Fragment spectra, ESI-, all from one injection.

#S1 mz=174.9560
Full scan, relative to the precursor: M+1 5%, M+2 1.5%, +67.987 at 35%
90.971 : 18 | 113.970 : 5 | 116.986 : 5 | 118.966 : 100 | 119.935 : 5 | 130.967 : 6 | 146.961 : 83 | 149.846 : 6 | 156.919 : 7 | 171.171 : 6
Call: Likely calcium adduct ion: CaC3H3O6-. It comes off at 9.7 min. Energy setting: 35.

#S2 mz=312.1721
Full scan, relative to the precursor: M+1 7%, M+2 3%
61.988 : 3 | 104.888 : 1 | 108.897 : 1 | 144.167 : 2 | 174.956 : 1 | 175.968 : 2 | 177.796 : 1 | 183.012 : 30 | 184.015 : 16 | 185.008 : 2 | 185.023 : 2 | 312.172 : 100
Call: Ion C17H27O3S-, likely [M-H]- of C17H28O3S; structure open. What was isolated is the M+1 isotope of that ion. It comes off at 9.7 min. Energy setting: 35.

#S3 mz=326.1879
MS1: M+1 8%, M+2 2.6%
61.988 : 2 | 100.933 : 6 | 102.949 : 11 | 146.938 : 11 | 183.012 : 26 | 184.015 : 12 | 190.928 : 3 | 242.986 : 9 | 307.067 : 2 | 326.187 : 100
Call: Ion formula C18H29O3S-; adduct and structure open. What was isolated is the M+1 isotope of that ion. It comes off at 9.7 min. Energy setting: 35.

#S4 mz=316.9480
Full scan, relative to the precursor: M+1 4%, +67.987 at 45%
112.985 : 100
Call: Likely inorganic or metal-containing ion. It comes off at 9.7 min. Energy setting: 35.

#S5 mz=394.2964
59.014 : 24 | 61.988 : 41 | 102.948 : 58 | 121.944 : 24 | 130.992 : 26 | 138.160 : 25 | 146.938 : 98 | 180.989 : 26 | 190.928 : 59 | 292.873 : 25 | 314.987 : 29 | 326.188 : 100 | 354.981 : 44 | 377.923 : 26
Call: No formula scored well. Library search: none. The spectrum may be mixed. It comes off at 9.7 min. Energy setting: 35.

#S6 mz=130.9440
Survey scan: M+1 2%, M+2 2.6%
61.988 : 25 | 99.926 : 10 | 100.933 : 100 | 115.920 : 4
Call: Likely inorganic or metal-containing ion. It comes off at 9.7 min. Energy setting: 35.

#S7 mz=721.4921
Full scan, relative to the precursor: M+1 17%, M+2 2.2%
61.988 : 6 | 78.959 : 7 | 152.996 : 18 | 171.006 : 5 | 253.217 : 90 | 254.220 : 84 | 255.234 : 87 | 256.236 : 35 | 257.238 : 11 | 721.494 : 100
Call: Tentative composition C38H72O10P-. What was isolated is the M+2 isotope of that ion. It comes off at 9.7 min. Energy setting: 35.

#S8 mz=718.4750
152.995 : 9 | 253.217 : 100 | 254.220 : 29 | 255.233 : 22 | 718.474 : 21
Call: Tentative composition C38H70O10P-. It comes off at 9.7 min. Energy setting: 35.

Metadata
Sample origin: Vibrio cholerae
Instrument: Thermo Fusion Orbitrap
Material: bacterial cells
Strain: N16961 background
Method: rp neg
Sample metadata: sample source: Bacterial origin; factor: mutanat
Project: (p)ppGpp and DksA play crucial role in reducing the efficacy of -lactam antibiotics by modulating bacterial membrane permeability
